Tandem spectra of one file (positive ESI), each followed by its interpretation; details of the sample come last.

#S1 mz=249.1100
81.0704   6 [C6H9+] / 85.0653   9 [C5H9O+] / 93.0703   7 [C7H9+] / 95.0496   5 [C6H7O+] / 95.0859   6 [C7H11+] / 99.0445   7 [C5H7O2+] / 105.0701   6 [C8H9+] / 107.0495   12 [C7H7O+] / 107.0858   7 [C8H11+] / 109.0651   7 [C7H9O+] / 119.0858   5 [C9H11+] / 121.0665   5 / 121.1014   5 [C9H13+] / 123.0807   7 / 125.0967   5 / 131.0856   5 [C10H11+] / 133.1013   8 [C10H13+] / 135.0804   6 [C9H11O+] / 145.1012   6 [C11H13+] / 149.0961   4 [C10H13O+] / 163.1139   6 / 173.0961   6 [C12H13O+] / 175.1116   5 [C12H15O+] / 189.1302   4 / 191.1066   5 [C12H15O2+] / 231.1434   8 / 233.1535   6 / 249.1097   100 [C12H18NaO4+ precursor]
Call: C12H18NaO4+; most likely C12H18O4 as [M+Na]+. No structure assigned. A better scan would help confirm this. Confidence 0.89. tR 205 s.

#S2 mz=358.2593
81.0704   11 [C6H9+] / 93.0704   10 [C7H9+] / 95.0506   12 / 95.0859   15 [C7H11+] / 99.0445   16 [C5H7O2+] / 107.0859   12 [C8H11+] / 109.0650   12 [C7H9O+] / 109.1015   8 [C8H13+] / 111.0820   9 / 123.0806   12 / 125.0613   14 / 125.0962   10 / 127.0771   9 / 127.1118   13 [C8H15O+] / 135.0804   9 [C9H11O+] / 137.0598   12 [C8H9O2+] / 149.0960   8 [C10H13O+] / 153.0909   10 [C9H13O2+] / 155.1086   11 / 163.1117   9 [C11H15O+] / 191.1066   8 [C12H15O2+] / 197.1171   8 [C11H17O3+] / 209.1171   100 / 210.1204   13 / 277.1843   16 / 295.1900   83 [C17H27O4+] / 296.1935   16 / 358.2588   18 [C19H36NO5+ precursor]
Call: C19H36NO5+; most likely C19H32O5 as [M+NH4]+. No structure assigned. A better scan would help confirm this. Confidence 0.71. tR 208 s.

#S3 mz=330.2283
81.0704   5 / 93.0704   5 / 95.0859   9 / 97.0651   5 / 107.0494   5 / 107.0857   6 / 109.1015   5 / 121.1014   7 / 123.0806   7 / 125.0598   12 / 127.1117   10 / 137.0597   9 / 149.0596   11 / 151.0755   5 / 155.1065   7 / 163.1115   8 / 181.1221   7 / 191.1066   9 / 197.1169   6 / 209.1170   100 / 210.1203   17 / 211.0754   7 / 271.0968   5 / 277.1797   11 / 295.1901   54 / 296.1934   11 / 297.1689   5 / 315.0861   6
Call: C17H32NO5+; most likely C17H28O5 as [M+NH4]+. No structure assigned. Much of the strong signal is not assigned to this ion. tR 207 s.

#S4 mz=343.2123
81.0705   10 [C6H9+] / 83.0497   7 [C5H7O+] / 83.0861   7 [C6H11+] / 85.0654   6 [C5H9O+] / 93.0704   7 [C7H9+] / 95.0496   11 [C6H7O+] / 95.0860   22 [C7H11+] / 97.0652   6 [C6H9O+] / 99.0445   10 [C5H7O2+] / 101.0601   7 [C5H9O2+] / 107.0495   20 [C7H7O+] / 107.0858   9 [C8H11+] / 109.0651   15 [C7H9O+] / 111.0443   7 [C6H7O2+] / 111.0808   6 [C7H11O+] / 123.0806   11 / 125.0962   9 / 131.0492   14 [C9H7O+] / 133.0648   5 [C9H9O+] / 137.0597   6 [C8H9O2+] / 140.0467   7 / 155.0704   7 [C8H11O3+] / 163.0775   7 / 181.0494   100 [C9H9O4+] / 182.0528   13 / 187.1117   7 [C13H15O+] / 273.1844   6 / 291.1949   22
Call: Tentative composition C18H31O6+. A better scan would help confirm this. Confidence 0.78. tR 196 s.

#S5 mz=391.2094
81.0704   5 [C6H9+] / 83.0498   4 [C5H7O+] / 85.0652   5 [C5H9O+] / 93.0704   5 [C7H9+] / 95.0495   4 [C6H7O+] / 95.0859   6 [C7H11+] / 99.0444   8 [C5H7O2+] / 107.0495   4 [C7H7O+] / 107.0858   7 [C8H11+] / 109.0651   6 [C7H9O+] / 109.1014   4 [C8H13+] / 111.0807   4 [C7H11O+] / 119.0857   4 [C9H11+] / 123.0805   6 / 125.0961   11 / 127.0753   4 [C7H11O2+] / 135.0804   5 [C9H11O+] / 143.0700   4 [C7H11O3+] / 149.0232   71 [C8H5O3+] / 149.0959   4 [C10H13O+] / 150.0265   7 / 153.0909   5 [C9H13O2+] / 167.0337   8 [C8H7O4+] / 213.1111   4 / 251.1252   9 [C12H20NaO4+] / 333.1671   8 [C17H26NaO5+] / 373.1980   9 [C20H30NaO5+] / 391.2092   100 [C20H32NaO6+ precursor]
Call: C20H32NaO6+; most likely C20H32O6 as [M+Na]+. No structure assigned. Confidence 0.77. tR 199 s.

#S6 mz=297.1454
81.0704   2 / 93.0703   2 / 95.0496   2 / 95.0860   2 / 99.0444   2 / 105.0702   6 [C8H9+] / 107.0494   50 [C7H7O+] / 107.0856   2 / 108.0527   4 / 109.0649   2 / 111.0806   3 / 123.0805   4 / 133.0648   100 [C9H9O+] / 134.0681   11 / 153.0909   2 / 177.0909   5 [C11H13O2+] / 191.1065   7 [C12H15O2+]
Call: Tentative composition C17H22NaO3+. This ion alone may not settle the call. Confidence 0.61. tR 206 s.

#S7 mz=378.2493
81.0341   21 [C5H5O+] / 83.0497   17 [C5H7O+] / 93.0703   11 [C7H9+] / 95.0859   30 [C7H11+] / 99.0455   11 / 101.0601   17 [C5H9O2+] / 107.0494   100 [C7H7O+] / 107.0870   13 / 109.0650   13 [C7H9O+] / 121.0650   13 [C8H9O+] / 125.0961   15 / 133.0647   20 [C9H9O+] / 145.0647   17 [C10H9O+] / 147.0802   23 [C10H11O+] / 157.0647   13 [C11H9O+] / 173.0597   37 [C11H9O2+] / 185.0603   12 [C12H9O2+] / 185.0985   12 / 187.1143   31 / 189.1301   11 / 203.0732   33 / 215.1308   27 / 231.1223   12 [C11H19O5+] / 319.1687   13 / 343.1802   21 / 349.1791   27 / 361.1864   46 / 362.1902   11
Call: C18H36NO7+; most likely C18H32O7 as [M+NH4]+. No structure assigned. A better scan would help confirm this. Confidence 0.83. tR 197 s.

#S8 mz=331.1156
81.0704   16 [C6H9+] / 93.0704   10 [C7H9+] / 95.0506   10 / 95.0871   11 / 97.0652   16 [C6H9O+] / 97.1016   16 [C7H13+] / 99.0456   12 / 107.0859   13 [C8H11+] / 109.0651   20 [C7H9O+] / 111.0820   11 / 125.0598   21 [C7H9O2+] / 125.0978   32 / 131.0508   10 / 137.0598   31 [C8H9O2+] / 149.0617   24 / 155.1066   14 / 167.0703   29 [C9H11O3+] / 175.1116   12 [C12H15O+] / 189.1121   33 / 211.0754   10 [C14H11O2+] / 211.1691   14 / 271.0965   12 [C16H15O4+] / 279.1952   27 / 295.1587   21 / 313.1644   19 / 315.0862   16 [C17H15O6+] / 316.0962   13 / 331.1165   100 [C18H19O6+ precursor]
Call: Tentative composition C18H19O6+. A better scan would help confirm this. Confidence 0.69. tR 200 s.

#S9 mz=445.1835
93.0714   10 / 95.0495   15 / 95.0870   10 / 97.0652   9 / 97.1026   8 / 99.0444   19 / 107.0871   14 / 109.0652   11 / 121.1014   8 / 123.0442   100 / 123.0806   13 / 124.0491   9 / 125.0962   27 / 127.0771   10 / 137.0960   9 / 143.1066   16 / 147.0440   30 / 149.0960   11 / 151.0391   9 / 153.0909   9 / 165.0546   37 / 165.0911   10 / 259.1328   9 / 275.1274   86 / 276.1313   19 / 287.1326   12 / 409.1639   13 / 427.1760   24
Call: Neutral losses: 2 H2O to 409.1639. Low-mass fragments fit 123.0442 C7H7O2+, 121.1014 C9H13+, 109.0652 C7H9O+, 99.0444 C5H7O2+, 97.0652 C6H9O+, 95.0495 C6H7O+. tR 203 s.

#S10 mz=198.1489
81.0704   5 [C6H9+] / 85.0290   6 [C4H5O2+] / 86.0606   53 [C4H8NO+] / 93.0703   8 [C7H9+] / 95.0496   18 [C6H7O+] / 95.0859   11 [C7H11+] / 97.0653   4 [C6H9O+] / 98.0604   10 [C5H8NO+] / 99.0444   4 [C5H7O2+] / 100.0771   8 / 107.0494   15 [C7H7O+] / 107.0858   7 [C8H11+] / 109.0664   4 / 109.1028   4 / 111.0807   4 [C7H11O+] / 121.1013   6 [C9H13+] / 123.0443   10 / 123.0805   5 / 128.9509   7 / 135.1170   4 [C10H15+] / 140.0467   65 / 141.0522   4 / 146.9613   6 / 153.0910   6 [C9H13O2+] / 155.0702   17 / 181.0885   6 / 181.1250   5 / 198.1487   100 [C11H20NO2+ precursor]
Call: Ion formula C11H20NO2+; adduct and structure open. Confidence 0.99. tR 204 s.

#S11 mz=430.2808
81.0704   28 [C6H9+] / 85.0653   18 [C5H9O+] / 93.0704   34 [C7H9+] / 95.0495   25 [C6H7O+] / 95.0860   31 [C7H11+] / 97.0653   20 [C6H9O+] / 99.0445   100 [C5H7O2+] / 107.0858   31 [C8H11+] / 109.0651   59 [C7H9O+] / 109.1014   20 [C8H13+] / 119.0871   20 / 123.0805   50 / 125.0600   20 [C7H9O2+] / 125.0977   42 / 127.0756   32 [C7H11O2+] / 135.0802   21 [C9H11O+] / 137.0959   26 [C9H13O+] / 151.1118   27 [C10H15O+] / 153.0910   19 [C9H13O2+] / 155.1066   22 [C9H15O2+] / 165.0909   58 [C10H13O2+] / 183.1016   61 [C10H15O3+] / 189.1145   18 [C12H15NO+•] / 209.1204   19 [C15H15N+•] / 227.1274   29 [C12H19O4+] / 293.2109   60 [C18H29O3+] / 349.2003   49 [C20H29O5+] / 367.2118   37 [C20H31O6+]
Call: C22H40NO7+; most likely C22H36O7 as [M+NH4]+. No structure assigned. A better scan would help confirm this. Confidence 0.75. tR 200 s.

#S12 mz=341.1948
81.0705   13 [C6H9+] / 83.0497   10 [C5H7O+] / 93.0704   11 [C7H9+] / 95.0506   12 / 95.0860   26 [C7H11+] / 97.0653   10 [C6H9O+] / 99.0445   27 [C5H7O2+] / 101.0601   17 [C5H9O2+] / 107.0859   15 [C8H11+] / 109.0651   19 [C7H9O+] / 109.1015   9 [C8H13+] / 111.0807   12 [C7H11O+] / 121.1014   8 [C9H13+] / 123.0806   13 / 123.1169   9 [C9H15+] / 125.0598   11 [C7H9O2+] / 125.0962   18 / 133.0284   9 [C8H5O2+] / 133.1013   10 [C10H13+] / 135.0804   10 [C9H11O+] / 137.0597   28 [C8H9O2+] / 141.0927   8 / 153.0908   9 [C9H13O2+] / 163.0752   13 [C10H11O2+] / 165.0547   9 [C9H9O3+] / 166.0624   12 [C9H10O3+•] / 181.0494   100 [C9H9O4+] / 325.1487   13
Call: Tentative composition C18H29O6+. A better scan would help confirm this. Confidence 0.80. tR 202 s.

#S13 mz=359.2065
79.0548   27 [C6H7+] / 81.0705   23 [C6H9+] / 83.0861   100 [C6H11+] / 93.0703   31 [C7H9+] / 95.0506   26 / 95.0859   36 [C7H11+] / 97.0651   28 [C6H9O+] / 97.1016   36 [C7H13+] / 99.0444   41 [C5H7O2+] / 107.0507   45 / 107.0858   42 [C8H11+] / 109.0651   39 [C7H9O+] / 111.0807   72 [C7H11O+] / 125.0598   27 [C7H9O2+] / 125.0962   63 / 127.0755   23 [C7H11O2+] / 127.1118   23 [C8H15O+] / 129.0927   23 / 143.0702   69 [C7H11O3+] / 143.1065   25 [C8H15O2+] / 155.1066   28 [C9H15O2+] / 167.0702   29 [C9H11O3+] / 175.0987   35 / 181.0495   55 [C9H9O4+] / 231.1221   34 [C11H19O5+] / 279.1949   77 [C17H27O3+] / 297.2053   26 [C17H29O4+] / 359.2087   55 [C18H31O7+ precursor]
Call: Tentative composition C18H31O7+. This ion alone may not settle the call. Confidence 0.73. tR 200 s.

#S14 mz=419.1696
107.0494   12 [C7H7O+] / 125.0961   5 / 139.0753   5 [C8H11O2+] / 145.0647   7 [C10H9O+] / 159.0803   8 [C11H11O+] / 167.0701   60 [C9H11O3+] / 168.0735   7 / 173.0595   21 [C11H9O2+] / 181.0494   5 [C9H9O4+] / 187.0753   7 [C12H11O2+] / 190.0624   5 / 205.0857   32 [C12H13O3+] / 217.0858   28 [C13H13O3+] / 247.0962   14 [C14H15O4+] / 269.0803   7 [C16H13O4+] / 271.0955   5 [C16H15O4+] / 291.1006   7 [C19H15O3+] / 315.0858   67 [C17H15O6+] / 316.0891   14 / 323.1263   7 [C20H19O4+] / 330.1093   100 [C18H18O6+•] / 331.1131   28 / 343.1173   9 [C19H19O6+] / 351.1223   10 [C21H19O5+] / 369.1319   5 [C21H21O6+] / 383.1486   16 [C22H23O6+] / 384.1530   5 / 401.1587   5 [C22H25O7+]
Call: Likely syringaresinol, COc1cc(C2OCC3C(c4cc(OC)c(O)c(OC)c4)OCC23)cc(OC)c1O or a close isomer (C22H26O8, [M+H]+). Confidence 0.80. tR 198 s.
Candidates for C22H26O8 [M+H]+, with the chance of each: syringaresinol, COc1cc(C2OCC3C(c4cc(OC)c(O)c(OC)c4)OCC23)cc(OC)c1O (33%); something else (67%)

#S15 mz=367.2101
81.0705   7 [C6H9+] / 93.0703   9 [C7H9+] / 95.0497   7 [C6H7O+] / 95.0860   8 [C7H11+] / 97.0653   6 [C6H9O+] / 99.0445   31 [C5H7O2+] / 105.0702   6 [C8H9+] / 107.0496   5 [C7H7O+] / 107.0859   8 [C8H11+] / 109.0651   11 [C7H9O+] / 109.1014   5 [C8H13+] / 111.0808   7 [C7H11O+] / 119.0873   6 / 121.1013   6 [C9H13+] / 123.0440   5 [C7H7O2+] / 123.0806   10 / 125.0600   5 [C7H9O2+] / 125.0962   7 / 127.0755   5 [C7H11O2+] / 133.1012   6 [C10H13+] / 135.0805   6 [C9H11O+] / 137.0963   6 [C9H13O+] / 149.0961   6 [C10H13O+] / 165.0906   11 [C10H13O2+] / 181.0521   7 / 183.1016   7 [C10H15O3+] / 349.1996   8 [C18H30NaO5+] / 367.2102   100 [C18H32NaO6+ precursor]
Call: C18H32NaO6+; most likely C18H32O6 as [M+Na]+. No structure assigned. This ion alone may not settle the call. Confidence 0.78. tR 206 s.

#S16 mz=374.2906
85.0653   12 [C5H9O+] / 99.0445   16 [C5H7O2+] / 105.0701   13 [C8H9+] / 107.0858   21 [C8H11+] / 109.1015   12 [C8H13+] / 119.0856   8 [C9H11+] / 123.0805   13 / 125.0961   38 / 127.0754   9 [C7H11O2+] / 127.1118   27 [C8H15O+] / 133.1013   11 [C10H13+] / 147.1169   8 [C11H15+] / 149.0960   8 [C10H13O+] / 151.1116   11 [C10H15O+] / 155.1065   29 [C9H15O2+] / 165.1274   10 [C11H17O+] / 169.1221   19 [C10H17O2+] / 175.1480   19 [C13H19+] / 189.1271   17 [C13H17O+] / 193.1586   45 [C13H21O+] / 211.1691   79 [C13H23O2+] / 212.1724   14 / 257.1891   10 [C18H25O+] / 275.2001   29 [C18H27O2+] / 293.2106   74 [C18H29O3+] / 294.2141   18 / 311.2211   100 [C18H31O4+] / 312.2245   26
Call: Tentative composition C20H40NO5+. A better scan would help confirm this. Confidence 0.84. tR 202 s.

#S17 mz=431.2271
79.0548   19 [C6H7+] / 81.0705   37 [C6H9+] / 83.0862   26 [C6H11+] / 93.0704   21 [C7H9+] / 95.0496   17 [C6H7O+] / 95.0860   38 [C7H11+] / 97.1016   58 [C7H13+] / 99.0445   30 [C5H7O2+] / 105.0703   18 [C8H9+] / 107.0860   34 [C8H11+] / 109.0651   22 [C7H9O+] / 109.1015   19 [C8H13+] / 123.0806   71 / 125.0962   100 / 127.0771   17 / 135.0806   17 [C9H11O+] / 139.1134   20 / 143.1067   17 [C8H15O2+] / 151.0753   40 [C9H11O2+] / 189.1121   68 [C9H17O4+] / 227.1275   32 [C12H19O4+] / 240.1092   26 / 245.1424   21 / 287.1486   45 [C14H23O6+] / 293.2159   23 / 304.1216   17 / 413.2168   18 [C21H33O8+] / 414.2286   25
Call: Tentative composition C21H35O9+. tR 207 s.

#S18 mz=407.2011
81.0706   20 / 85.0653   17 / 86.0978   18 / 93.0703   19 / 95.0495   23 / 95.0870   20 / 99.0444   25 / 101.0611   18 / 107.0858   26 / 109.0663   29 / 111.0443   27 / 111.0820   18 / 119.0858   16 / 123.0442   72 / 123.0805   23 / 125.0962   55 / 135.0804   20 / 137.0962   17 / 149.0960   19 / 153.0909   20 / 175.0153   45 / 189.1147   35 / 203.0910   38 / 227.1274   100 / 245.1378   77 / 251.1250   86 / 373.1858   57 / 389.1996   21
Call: Low-mass fragments fit 137.0962 C9H13O+, 123.0442 C7H7O2+, 119.0858 C9H11+, 111.0443 C6H7O2+, 107.0858 C8H11+, 99.0444 C5H7O2+, 95.0495 C6H7O+, 93.0703 C7H9+, 85.0653 C5H9O+, 81.0706 C6H9+. tR 204 s.

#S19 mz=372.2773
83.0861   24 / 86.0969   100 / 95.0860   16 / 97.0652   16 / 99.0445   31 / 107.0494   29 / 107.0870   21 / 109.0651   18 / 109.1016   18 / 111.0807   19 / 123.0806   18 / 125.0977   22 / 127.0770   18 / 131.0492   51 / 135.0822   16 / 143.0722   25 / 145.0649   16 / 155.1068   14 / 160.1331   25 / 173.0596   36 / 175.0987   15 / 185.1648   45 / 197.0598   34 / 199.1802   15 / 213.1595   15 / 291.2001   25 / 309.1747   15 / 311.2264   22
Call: Low-mass fragments fit 155.1068 C9H15O2+, 111.0807 C7H11O+, 109.1016 C8H13+, 109.0651 C7H9O+, 107.0494 C7H7O+, 99.0445 C5H7O2+, 97.0652 C6H9O+, 95.0860 C7H11+, 86.0969 C5H12N+, 83.0861 C6H11+. tR 196 s.

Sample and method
Listed for the study as a whole: Homo sapiens, environmental samples
MS platform: Orbitrap (Q-Exactive)
Preparation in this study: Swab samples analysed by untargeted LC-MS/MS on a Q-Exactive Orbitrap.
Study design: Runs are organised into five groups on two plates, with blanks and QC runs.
Sample metadata: material: swab
Accession: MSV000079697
